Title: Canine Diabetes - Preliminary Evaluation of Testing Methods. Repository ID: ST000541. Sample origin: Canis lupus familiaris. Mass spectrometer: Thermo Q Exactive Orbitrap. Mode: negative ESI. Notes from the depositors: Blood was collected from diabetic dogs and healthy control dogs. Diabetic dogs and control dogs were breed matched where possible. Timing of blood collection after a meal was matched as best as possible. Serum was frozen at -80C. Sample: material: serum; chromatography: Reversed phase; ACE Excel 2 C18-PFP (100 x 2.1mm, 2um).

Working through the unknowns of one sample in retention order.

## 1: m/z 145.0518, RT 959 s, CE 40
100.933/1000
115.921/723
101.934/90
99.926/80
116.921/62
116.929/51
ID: Likely inorganic or metal-containing ion. The spectrum may be mixed.

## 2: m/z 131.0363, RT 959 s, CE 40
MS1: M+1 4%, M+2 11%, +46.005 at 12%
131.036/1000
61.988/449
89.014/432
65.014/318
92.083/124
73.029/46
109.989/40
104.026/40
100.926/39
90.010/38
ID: Tentative composition C6H3N4-. Possibly formed in the source.
Fragment ions: 65.014 C3HN2- (loss of C3H2N2); 90.010 C4N3- (loss of C2H3N); 131.036 C6H3N4- precursor

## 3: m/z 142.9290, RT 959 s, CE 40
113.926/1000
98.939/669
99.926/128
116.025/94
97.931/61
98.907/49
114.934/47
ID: Likely inorganic or metal-containing ion.

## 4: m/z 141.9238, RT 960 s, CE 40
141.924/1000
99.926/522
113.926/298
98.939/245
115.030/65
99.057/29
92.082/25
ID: Likely inorganic or metal-containing ion.

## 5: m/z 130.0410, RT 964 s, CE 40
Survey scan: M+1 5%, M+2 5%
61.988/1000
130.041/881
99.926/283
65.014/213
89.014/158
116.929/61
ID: Tentative composition C7H4N3-.

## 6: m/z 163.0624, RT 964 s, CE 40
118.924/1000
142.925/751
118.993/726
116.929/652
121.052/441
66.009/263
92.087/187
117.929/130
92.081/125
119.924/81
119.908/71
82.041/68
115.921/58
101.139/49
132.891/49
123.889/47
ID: Tentative composition C7H7N4O-. This spectrum alone may not be enough to confirm it. Some main peaks are unassigned, so the spectrum may be mixed. The spectrum may be mixed.

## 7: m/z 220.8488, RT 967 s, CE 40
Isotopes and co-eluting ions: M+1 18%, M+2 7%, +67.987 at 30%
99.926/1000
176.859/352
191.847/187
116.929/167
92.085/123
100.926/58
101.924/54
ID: Likely inorganic or metal-containing ion.

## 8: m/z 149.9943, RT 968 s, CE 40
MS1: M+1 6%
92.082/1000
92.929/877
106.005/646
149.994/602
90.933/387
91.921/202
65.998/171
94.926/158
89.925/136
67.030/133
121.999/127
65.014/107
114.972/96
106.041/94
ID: Likely inorganic or metal-containing ion. A better scan would help confirm this.

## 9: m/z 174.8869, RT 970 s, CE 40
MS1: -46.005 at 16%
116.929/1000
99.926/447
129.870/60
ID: Likely inorganic or metal-containing ion.

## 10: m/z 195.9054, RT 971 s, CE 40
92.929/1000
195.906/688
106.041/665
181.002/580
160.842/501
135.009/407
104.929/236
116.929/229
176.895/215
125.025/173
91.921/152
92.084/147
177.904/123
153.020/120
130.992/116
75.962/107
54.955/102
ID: Likely inorganic or metal-containing ion. The spectrum may be mixed.

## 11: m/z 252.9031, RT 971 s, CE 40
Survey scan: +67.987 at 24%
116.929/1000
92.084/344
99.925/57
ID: Likely inorganic or metal-containing ion.

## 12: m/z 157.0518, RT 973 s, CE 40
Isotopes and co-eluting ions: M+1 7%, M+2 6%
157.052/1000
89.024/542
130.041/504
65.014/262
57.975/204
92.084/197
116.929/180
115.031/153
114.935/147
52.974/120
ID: Tentative composition C8H5N4-.

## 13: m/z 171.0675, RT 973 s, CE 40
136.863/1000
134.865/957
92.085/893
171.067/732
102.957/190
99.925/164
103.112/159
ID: Likely inorganic or metal-containing ion.

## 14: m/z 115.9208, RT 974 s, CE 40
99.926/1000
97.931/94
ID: Likely inorganic or metal-containing ion.

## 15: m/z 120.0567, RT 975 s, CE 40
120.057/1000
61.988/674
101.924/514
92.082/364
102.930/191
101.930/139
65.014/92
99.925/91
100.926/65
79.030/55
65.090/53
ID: Likely inorganic or metal-containing ion. The spectrum may be mixed.

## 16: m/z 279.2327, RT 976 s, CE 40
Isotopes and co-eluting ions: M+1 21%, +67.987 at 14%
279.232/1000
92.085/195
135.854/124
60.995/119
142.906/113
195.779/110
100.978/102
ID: Tentative composition C18H31O2-. Possibly formed in the source.

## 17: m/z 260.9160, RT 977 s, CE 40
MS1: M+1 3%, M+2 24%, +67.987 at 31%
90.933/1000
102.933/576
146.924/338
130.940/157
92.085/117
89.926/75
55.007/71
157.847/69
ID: Likely inorganic or metal-containing ion.

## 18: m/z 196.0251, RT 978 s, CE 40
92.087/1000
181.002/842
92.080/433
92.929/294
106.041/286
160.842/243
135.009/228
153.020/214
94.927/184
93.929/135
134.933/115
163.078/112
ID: Ion C8H6NO5-, likely [M-H]- of C8H7NO5; structure open. Some main peaks are unassigned, so the spectrum may be mixed. The spectrum may be mixed.

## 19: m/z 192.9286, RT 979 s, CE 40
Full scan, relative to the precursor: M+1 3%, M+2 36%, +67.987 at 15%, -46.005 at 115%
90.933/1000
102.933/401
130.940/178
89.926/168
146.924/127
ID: Likely inorganic or metal-containing ion.

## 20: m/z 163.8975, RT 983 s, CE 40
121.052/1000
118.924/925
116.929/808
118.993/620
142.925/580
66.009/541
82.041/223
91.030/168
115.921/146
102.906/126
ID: Likely inorganic or metal-containing ion. The spectrum may be mixed.

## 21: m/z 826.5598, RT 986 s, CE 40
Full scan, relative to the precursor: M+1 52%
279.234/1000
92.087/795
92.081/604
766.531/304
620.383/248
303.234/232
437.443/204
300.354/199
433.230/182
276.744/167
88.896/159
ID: Likely the lipid PC 36:4 (C44H80NO8P, [M+HCOO]-). Some main peaks are unassigned, so the spectrum may be mixed.

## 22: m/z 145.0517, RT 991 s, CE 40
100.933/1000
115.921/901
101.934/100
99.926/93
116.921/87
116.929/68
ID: Likely inorganic or metal-containing ion. The spectrum may be mixed.
